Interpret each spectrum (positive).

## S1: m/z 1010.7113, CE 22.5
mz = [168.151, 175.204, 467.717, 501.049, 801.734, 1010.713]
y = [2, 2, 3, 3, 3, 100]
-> The ion is C54H101NNaO14+. Another ion of the same compound would help confirm this. Observed at 552 s.

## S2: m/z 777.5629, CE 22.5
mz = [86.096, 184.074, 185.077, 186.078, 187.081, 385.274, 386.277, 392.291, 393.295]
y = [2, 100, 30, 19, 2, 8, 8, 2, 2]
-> The ion is C45H79NO7P+. Likely class: Glycerophospholipids. The selected precursor is its M+1 isotope peak. The spectrum may be mixed. Observed at 553 s.

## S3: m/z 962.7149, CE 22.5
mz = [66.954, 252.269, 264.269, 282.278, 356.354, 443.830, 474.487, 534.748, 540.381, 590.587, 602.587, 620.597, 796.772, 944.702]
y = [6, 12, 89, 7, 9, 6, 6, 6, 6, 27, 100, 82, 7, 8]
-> Probably Hex2Cer 40:1;O3, C52H99NO14, as [M+H]+. Observed at 554 s.
Peaks: m/z 252.269 C17H34N+ | m/z 264.269 C18H34N+ | m/z 282.278 C18H36NO+ | m/z 356.354 C22H46NO2+ | m/z 590.587 C39H76NO2+ | m/z 602.587 C40H76NO2+ | m/z 620.597 C40H78NO3+ | m/z 944.702 C52H98NO13+ loss of H2O

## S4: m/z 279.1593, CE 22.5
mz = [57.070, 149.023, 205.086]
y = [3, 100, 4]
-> Likely formula C16H22O4 ([M+H]+, ion C16H23O4+). Observed at 554 s.
Ranked candidates for C16H22O4 [M+H]+: Dibutyl phthalate, CCCCOC(=O)c1ccccc1C(=O)OCCCC 0.44 | Diisobutyl phthalate, CC(C)COC(=O)c1ccccc1C(=O)OCC(C)C 0.09 | Butyl isobutyl phthalate, CCCCOC(=O)c1ccccc1C(=O)OCC(C)C 0.07 | Octyl hydrogen phthalate, CCCCCCCCOC(=O)c1ccccc1C(=O)O 0.06 | none of these 0.34
Peaks: m/z 149.023 C8H5O3+ loss of C8H18O

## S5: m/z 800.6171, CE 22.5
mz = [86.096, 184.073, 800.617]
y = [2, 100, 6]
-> Ion formula probably C45H87NO8P+. Observed at 555 s.
Peaks: m/z 184.073 C5H15NO4P+ | m/z 800.617 precursor

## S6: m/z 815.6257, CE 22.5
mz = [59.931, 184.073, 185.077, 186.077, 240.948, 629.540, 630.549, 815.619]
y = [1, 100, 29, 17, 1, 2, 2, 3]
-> Ion formula probably C43H89N2NaO8P+. Another ion of the same compound would help confirm this. Observed at 556 s.

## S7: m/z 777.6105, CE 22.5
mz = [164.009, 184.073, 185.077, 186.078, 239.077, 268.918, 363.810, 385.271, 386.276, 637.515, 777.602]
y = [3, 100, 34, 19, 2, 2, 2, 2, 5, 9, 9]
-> A weak lead: PC 34:1, C42H82NO8P, [M+NH4]+. Another ion of the same compound would help confirm this. Observed at 556 s.
Peaks: m/z 184.073 C5H15NO4P+ | m/z 637.515 C35H74O7P+ loss of C7H12N2O

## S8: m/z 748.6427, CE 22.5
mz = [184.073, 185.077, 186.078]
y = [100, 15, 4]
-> Lipid SM 37:0;O2 (C42H87N2O6P, [M+H]+); chains and positions are not fixed. The selected precursor is its M+1 isotope peak. The spectrum may be mixed. Observed at 556 s.

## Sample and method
Organism or sample type: Homo sapiens
MS platform: Thermo Q Exactive Orbitrap
Study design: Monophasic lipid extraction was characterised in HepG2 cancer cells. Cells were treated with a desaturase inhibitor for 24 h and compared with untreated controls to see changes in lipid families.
Time: 24 h
Strain: HepG2
Material: HepG2 cells
Method: Reversed phase; Acquity CSH C18 (100 x 2.1mm, 1.7um)
Treatment: untreated control
Study: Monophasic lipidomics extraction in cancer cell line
